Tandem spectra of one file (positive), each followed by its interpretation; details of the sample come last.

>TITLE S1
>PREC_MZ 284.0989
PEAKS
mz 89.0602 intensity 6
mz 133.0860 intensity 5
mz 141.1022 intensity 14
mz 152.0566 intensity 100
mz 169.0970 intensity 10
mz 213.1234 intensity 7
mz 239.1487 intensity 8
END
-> Neutral losses: C5H8O4 to 152.0566. [M+H]+ of C10H13N5O5; a weak lead is Guanosine, Nc1nc2c(ncn2C2OC(CO)C(O)C2O)c(=O)[nH]1 or something close to it. Elutes at 0.9 min.
Structure candidates for C10H13N5O5 [M+H]+, most likely first: Guanosine, Nc1nc2c(ncn2C2OC(CO)C(O)C2O)c(=O)[nH]1, p=0.08; O=c1[nH]c(NC2OCC(O)C(O)C2O)nc2nc[nH]c12, p=0.06; Nc1nc2nc[nH]c2c(=O)n1C1OCC(O)C(O)C1O, p=0.05; other, p=0.81

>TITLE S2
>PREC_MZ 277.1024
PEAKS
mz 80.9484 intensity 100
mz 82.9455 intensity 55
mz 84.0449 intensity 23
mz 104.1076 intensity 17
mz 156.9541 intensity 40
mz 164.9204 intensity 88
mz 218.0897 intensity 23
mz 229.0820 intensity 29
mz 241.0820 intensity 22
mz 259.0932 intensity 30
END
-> Neutral losses: H2O to 259.0932, 2 H2O to 241.0820. Low-mass fragments fit 104.1076 C5H14NO+, 84.0449 C4H6NO+. Often a marker: 104.1076 (choline), 84.0449 (glutamate or glutamine fragment); isomers are possible. No formula scored well. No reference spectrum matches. Elutes at 0.6 min.

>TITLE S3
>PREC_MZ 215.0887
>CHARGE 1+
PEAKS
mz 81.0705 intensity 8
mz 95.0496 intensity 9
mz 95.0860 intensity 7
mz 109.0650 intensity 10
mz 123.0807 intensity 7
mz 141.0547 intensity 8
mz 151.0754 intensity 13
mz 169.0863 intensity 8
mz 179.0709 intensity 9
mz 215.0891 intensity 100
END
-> Low-mass fragments fit 141.0547 C7H9O3+. No formula scored well. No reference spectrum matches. Elutes at 2.6 min.

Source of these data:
Source given for the study: environmental samples
Acquired on: Q Exactive
Study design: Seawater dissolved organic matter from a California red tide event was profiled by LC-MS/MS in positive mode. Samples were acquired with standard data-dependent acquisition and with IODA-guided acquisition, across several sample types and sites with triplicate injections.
Method: IODA acquisition, positive mode
Material: seawater dissolved organic matter
Project: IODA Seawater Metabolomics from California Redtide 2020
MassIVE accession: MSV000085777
